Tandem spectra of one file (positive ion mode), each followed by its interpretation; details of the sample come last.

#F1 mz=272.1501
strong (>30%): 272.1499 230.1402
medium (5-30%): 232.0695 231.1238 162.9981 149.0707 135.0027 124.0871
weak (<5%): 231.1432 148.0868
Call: Candidate ion formulas, none certain: C13H22NO5+ 0.31. Precursor loses C2H2O to 230.1402. Elutes at 423 s.

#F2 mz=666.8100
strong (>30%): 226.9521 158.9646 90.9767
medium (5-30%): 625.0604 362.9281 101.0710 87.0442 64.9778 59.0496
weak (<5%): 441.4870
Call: Reads as inorganic or metal-containing ion. Estimated probability 0.80. Elutes at 413 s.

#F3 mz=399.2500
strong (>30%): 199.0728 [C6H16O5P+] 162.9981 57.0703 [C4H9+ (piece *CCCC)]
medium (5-30%): 299.1616 [C12H28O6P+ (piece *OP(=O)(OCCOCCCC)OCCOCCCC)] 147.0148 104.0085 101.0964 [C6H13O+ (piece *CCOCCCC)] 90.9767 64.9778 55.0549 [C4H7+]
Call: Likely Tri(butoxyethyl)phosphate, CCCCOCCOP(=O)(OCCOCCCC)OCCOCCCC (C18H39O7P, [M+H]+). Likely class: Organic phosphoric acids and derivatives. Estimated probability 0.88. Elutes at 415 s.
Structure candidates for C18H39O7P [M+H]+, most likely first: Tri(butoxyethyl)phosphate, CCCCOCCOP(=O)(OCCOCCCC)OCCOCCCC: 88%; none of these: 12%

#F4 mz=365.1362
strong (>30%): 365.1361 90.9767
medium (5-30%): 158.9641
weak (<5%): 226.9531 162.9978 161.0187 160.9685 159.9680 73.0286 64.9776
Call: Best ion formula, uncertain: C20H22NaO5+. Another ion of the same compound would help confirm this. Elutes at 413 s.

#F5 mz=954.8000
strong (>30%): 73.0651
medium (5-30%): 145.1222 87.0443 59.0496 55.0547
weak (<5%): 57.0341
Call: Small ions: 87.0443 C4H7O2+, 59.0496 C3H7O+, 55.0547 C4H7+. Elutes at 424 s.

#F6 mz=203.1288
strong (>30%): 203.1293 [C11H15N4+ (precursor)] 162.1022 [C9H12N3+] 90.9768
medium (5-30%): 187.0973 [C10H11N4+] 186.1030 [C11H12N3+] 163.0981 [C8H11N4+] 162.9976 162.9070 161.1070 [C10H13N2+] 122.0713 [C6H8N3+]
Call: The ion is C11H15N4+. Another ion of the same compound would help confirm this. Estimated probability 0.94. Elutes at 419 s.

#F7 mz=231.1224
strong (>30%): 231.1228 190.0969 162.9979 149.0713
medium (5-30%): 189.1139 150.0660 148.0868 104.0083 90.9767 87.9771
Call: Best ion formula, uncertain: C12H15N4O+. This scan alone may not settle the call. Elutes at 421 s.

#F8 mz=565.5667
strong (>30%): 310.3090 [C20H40NO+] 282.2781 [C18H36NO+] 281.2946 [C18H37N2+]
medium (5-30%): 327.3367 [C20H43N2O+] 311.3127 309.3256 [C20H41N2+] 299.3048 [C18H39N2O+] 283.2820 226.9516 90.9766
Call: Likely N-[2-(hexadecanoylamino)ethyl]octadecanamide, CCCCCCCCCCCCCCCCCC(=O)NCCNC(=O)CCCCCCCCCCCCCCC or a close isomer (C36H72N2O2, [M+H]+). Estimated probability 0.73. Elutes at 419 s.
Structure candidates for C36H72N2O2 [M+H]+, most likely first: N-[2-(hexadecanoylamino)ethyl]octadecanamide, CCCCCCCCCCCCCCCCCC(=O)NCCNC(=O)CCCCCCCCCCCCCCC: 73%; none of these: 27%

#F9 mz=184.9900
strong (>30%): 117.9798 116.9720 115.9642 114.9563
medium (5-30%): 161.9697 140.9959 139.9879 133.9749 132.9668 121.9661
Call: Reads as inorganic or metal-containing ion. Estimated probability 0.80. Elutes at 417 s.

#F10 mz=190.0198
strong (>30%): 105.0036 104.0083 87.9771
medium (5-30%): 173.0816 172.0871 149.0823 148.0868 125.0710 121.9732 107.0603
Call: Unassigned. Elutes at 419 s.

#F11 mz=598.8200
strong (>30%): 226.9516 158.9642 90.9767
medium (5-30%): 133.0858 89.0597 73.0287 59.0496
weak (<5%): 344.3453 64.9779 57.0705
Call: Reads as inorganic or metal-containing ion. Estimated probability 0.80. Elutes at 414 s.

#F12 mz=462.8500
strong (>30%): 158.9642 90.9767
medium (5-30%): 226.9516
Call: Probably not a sample metabolite as such: salt cluster ion, C4H8O10Cl2Na6K+. Estimated probability 0.87. Elutes at 422 s.

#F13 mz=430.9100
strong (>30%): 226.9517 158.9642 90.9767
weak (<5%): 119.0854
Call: Reads as inorganic or metal-containing ion. Estimated probability 0.80. Elutes at 412 s.

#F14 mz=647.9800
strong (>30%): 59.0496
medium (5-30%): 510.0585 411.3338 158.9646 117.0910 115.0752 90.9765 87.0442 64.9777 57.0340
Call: Small ions: 87.0442 C4H7O2+, 59.0496 C3H7O+, 57.0340 C3H5O+. Elutes at 420 s.

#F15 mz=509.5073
strong (>30%): 282.2780 [C18H36NO+] 281.2944 [C18H37N2+] 254.2472 [C16H32NO+] 253.2637 [C16H33N2+]
medium (5-30%): 299.3048 [C18H39N2O+] 271.2741 [C16H35N2O+] 255.2502 170.0306 90.9767 89.0597
Call: Likely N-[2-(tetradecanoylamino)ethyl]hexadecanamide, CCCCCCCCCCCCCCCC(=O)NCCNC(=O)CCCCCCCCCCCCC or a close isomer (C32H64N2O2, [M+H]+). Estimated probability 0.77. Elutes at 416 s.
Structure candidates for C32H64N2O2 [M+H]+, most likely first: N-[2-(tetradecanoylamino)ethyl]hexadecanamide, CCCCCCCCCCCCCCCC(=O)NCCNC(=O)CCCCCCCCCCCCC: 77%; none of these: 23%

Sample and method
Species: Homo sapiens
MS platform: Q Exactive
Material: arm skin swab
Time: day 3
Extract: ethanol-water (9:1)
Method: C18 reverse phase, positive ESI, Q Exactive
